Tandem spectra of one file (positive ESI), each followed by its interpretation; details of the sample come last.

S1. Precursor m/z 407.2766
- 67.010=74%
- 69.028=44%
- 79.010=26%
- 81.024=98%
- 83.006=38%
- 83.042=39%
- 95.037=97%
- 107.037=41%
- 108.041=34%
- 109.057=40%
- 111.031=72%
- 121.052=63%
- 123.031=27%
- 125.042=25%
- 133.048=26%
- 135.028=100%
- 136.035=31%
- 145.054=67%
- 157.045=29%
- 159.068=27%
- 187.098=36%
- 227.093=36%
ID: Ion formula C24H39O5+; adduct and structure open. A better scan would help confirm this. Much of the strong signal is not assigned to this ion. It comes off at 190 s.

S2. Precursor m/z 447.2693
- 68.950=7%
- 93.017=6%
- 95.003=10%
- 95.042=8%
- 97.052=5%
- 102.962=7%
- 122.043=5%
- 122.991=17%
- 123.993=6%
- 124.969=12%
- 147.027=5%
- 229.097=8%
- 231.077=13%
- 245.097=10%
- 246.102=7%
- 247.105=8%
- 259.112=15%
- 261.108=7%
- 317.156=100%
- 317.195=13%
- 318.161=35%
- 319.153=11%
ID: Best ion formula, uncertain: C24H40NaO6+. This ion alone may not settle the call. Much of the strong signal is not assigned to this ion. It comes off at 191 s.

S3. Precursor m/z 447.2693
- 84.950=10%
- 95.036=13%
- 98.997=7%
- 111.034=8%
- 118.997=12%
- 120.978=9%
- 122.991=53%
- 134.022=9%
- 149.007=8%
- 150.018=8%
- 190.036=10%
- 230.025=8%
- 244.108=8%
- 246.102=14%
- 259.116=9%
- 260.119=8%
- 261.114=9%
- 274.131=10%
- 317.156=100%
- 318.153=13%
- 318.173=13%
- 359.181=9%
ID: Best ion formula, uncertain: C24H40NaO6+. This ion alone may not settle the call. Much of the strong signal is not assigned to this ion. It comes off at 191 s.

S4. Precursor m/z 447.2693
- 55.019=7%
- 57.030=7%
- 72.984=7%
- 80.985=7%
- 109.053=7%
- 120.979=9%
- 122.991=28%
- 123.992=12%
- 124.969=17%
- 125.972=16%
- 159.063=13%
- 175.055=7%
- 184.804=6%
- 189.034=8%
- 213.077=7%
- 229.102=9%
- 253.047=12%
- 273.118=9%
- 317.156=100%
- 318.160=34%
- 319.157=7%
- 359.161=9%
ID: Best ion formula, uncertain: C24H40NaO6+. This ion alone may not settle the call. Much of the strong signal is not assigned to this ion. It comes off at 191 s.

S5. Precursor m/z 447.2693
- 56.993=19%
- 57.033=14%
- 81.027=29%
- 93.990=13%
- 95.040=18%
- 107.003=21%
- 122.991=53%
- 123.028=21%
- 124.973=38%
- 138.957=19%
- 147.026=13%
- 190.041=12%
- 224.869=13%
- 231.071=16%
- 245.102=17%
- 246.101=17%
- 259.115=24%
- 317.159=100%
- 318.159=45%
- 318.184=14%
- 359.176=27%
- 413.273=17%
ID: Best ion formula, uncertain: C24H40NaO6+. This ion alone may not settle the call. Much of the strong signal is not assigned to this ion. It comes off at 192 s.

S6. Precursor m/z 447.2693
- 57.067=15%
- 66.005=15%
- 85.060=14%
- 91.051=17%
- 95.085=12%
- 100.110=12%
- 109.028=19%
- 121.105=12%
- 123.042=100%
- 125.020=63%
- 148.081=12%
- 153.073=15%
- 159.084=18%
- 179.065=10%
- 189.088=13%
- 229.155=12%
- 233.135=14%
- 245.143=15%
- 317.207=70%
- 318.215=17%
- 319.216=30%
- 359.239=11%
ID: Best ion formula, uncertain: C24H40NaO6+. This ion alone may not settle the call. (p = 0.76). It comes off at 192 s.
Fragment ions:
317.207 C18H30NaO3+
229.155 C14H22NaO+
189.088 C10H14NaO2+
125.020 C4H6NaO3+
123.042 C5H8NaO2+
109.028 C6H5O2+
95.085 C7H11+

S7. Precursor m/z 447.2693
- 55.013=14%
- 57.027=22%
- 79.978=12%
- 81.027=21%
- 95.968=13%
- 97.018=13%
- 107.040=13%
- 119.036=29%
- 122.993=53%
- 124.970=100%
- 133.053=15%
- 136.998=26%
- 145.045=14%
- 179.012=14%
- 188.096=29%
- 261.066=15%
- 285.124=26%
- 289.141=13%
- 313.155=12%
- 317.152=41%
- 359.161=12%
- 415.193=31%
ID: Best ion formula, uncertain: C24H40NaO6+. This ion alone may not settle the call. Much of the strong signal is not assigned to this ion. It comes off at 193 s.

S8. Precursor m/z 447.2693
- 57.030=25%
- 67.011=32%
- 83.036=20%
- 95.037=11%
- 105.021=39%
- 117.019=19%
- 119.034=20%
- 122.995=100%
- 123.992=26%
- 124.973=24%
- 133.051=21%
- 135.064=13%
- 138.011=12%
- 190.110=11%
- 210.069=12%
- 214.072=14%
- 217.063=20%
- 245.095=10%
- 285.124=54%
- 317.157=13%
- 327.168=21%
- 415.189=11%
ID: Best ion formula, uncertain: C24H40NaO6+. This ion alone may not settle the call. Much of the strong signal is not assigned to this ion. It comes off at 194 s.

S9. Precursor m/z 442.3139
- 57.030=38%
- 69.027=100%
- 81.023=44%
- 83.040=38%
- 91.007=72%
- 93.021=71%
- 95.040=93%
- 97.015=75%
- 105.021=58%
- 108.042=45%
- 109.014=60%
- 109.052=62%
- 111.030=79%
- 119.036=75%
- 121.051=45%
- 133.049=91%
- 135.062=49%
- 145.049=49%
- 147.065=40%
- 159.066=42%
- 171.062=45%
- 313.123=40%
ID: Best ion formula, uncertain: C24H44NO6+. A better scan would help confirm this. (p = 0.76). It comes off at 194 s.
Fragment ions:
159.066 C7H11O4+
147.065 C6H11O4+
145.049 C6H9O4+
133.049 C5H9O4+
121.051 C4H9O4+
109.014 C2H5O5+

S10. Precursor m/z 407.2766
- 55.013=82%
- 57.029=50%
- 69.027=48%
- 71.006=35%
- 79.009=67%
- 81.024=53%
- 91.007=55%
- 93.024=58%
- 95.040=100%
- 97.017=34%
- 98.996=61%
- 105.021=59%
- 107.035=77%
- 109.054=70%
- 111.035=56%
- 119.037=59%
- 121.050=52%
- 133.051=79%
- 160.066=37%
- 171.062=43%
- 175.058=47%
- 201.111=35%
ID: Ion formula C24H39O5+; adduct and structure open. A better scan would help confirm this. Much of the strong signal is not assigned to this ion. It comes off at 194 s.

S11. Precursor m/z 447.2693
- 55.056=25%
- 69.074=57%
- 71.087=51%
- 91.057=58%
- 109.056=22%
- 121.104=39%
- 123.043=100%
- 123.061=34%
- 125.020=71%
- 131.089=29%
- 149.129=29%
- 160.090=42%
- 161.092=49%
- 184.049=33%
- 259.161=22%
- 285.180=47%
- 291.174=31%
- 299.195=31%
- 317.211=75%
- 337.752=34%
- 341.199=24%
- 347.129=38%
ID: Best ion formula, uncertain: C24H40NaO6+. This ion alone may not settle the call. (p = 0.76). It comes off at 194 s.
Fragment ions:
341.199 C18H29O6+
299.195 C18H28NaO2+
291.174 C21H23O+
285.180 C17H26NaO2+
161.092 C9H14NaO+
125.020 C4H6NaO3+
55.056 C4H7+

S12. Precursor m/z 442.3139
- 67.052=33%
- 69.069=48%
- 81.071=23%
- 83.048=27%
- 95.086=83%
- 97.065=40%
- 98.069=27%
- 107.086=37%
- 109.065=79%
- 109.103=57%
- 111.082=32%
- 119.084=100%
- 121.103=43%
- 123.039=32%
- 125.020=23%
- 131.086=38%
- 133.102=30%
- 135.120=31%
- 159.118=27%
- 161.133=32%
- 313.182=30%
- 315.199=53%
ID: Best ion formula, uncertain: C24H44NO6+. (p = 0.78). It comes off at 194 s.
Fragment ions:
161.133 C12H17+
159.118 C12H15+
133.102 C10H13+
131.086 C10H11+
119.084 C9H11+
109.065 C7H9O+
107.086 C8H11+
97.065 C6H9O+
95.086 C7H11+
83.048 C5H7O+
69.069 C5H9+

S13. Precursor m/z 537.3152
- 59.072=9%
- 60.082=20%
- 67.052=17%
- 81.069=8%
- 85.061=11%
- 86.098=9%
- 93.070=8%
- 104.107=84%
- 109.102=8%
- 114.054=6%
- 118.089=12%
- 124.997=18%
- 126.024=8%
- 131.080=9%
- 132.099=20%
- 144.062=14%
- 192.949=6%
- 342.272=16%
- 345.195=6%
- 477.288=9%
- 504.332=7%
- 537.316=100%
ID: Low-mass fragments fit 109.102 C8H13+, 104.107 C5H14NO+, 93.070 C7H9+, 60.082 C3H10N+. No confident formula. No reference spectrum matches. It comes off at 195 s.

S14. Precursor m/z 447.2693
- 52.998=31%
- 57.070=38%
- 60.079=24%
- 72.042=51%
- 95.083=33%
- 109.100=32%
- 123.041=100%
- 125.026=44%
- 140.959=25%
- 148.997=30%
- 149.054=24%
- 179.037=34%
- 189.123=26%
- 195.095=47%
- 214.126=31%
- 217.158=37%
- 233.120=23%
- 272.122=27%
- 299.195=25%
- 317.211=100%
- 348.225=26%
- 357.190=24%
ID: Low-mass fragments fit 57.070 C4H9+. No confident formula. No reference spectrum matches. It comes off at 195 s.

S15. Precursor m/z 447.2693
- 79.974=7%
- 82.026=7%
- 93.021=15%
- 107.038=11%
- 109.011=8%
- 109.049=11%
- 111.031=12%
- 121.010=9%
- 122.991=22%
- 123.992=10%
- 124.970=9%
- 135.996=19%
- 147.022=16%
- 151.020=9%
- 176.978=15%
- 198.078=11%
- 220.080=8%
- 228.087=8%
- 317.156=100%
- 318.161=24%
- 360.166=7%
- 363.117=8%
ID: Best ion formula, uncertain: C24H40NaO6+. This ion alone may not settle the call. Much of the strong signal is not assigned to this ion. It comes off at 195 s.

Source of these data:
Study organism: Marine sponges, algae and tunicates
Study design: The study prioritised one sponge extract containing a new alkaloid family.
Extract: n-BuOH partition of EtOH extract
Method: UPLC-QTOF MS/MS, Agilent 6545
Material: marine sponge n-BuOH extract
Dataset: Marine Specimens Lab
Accession: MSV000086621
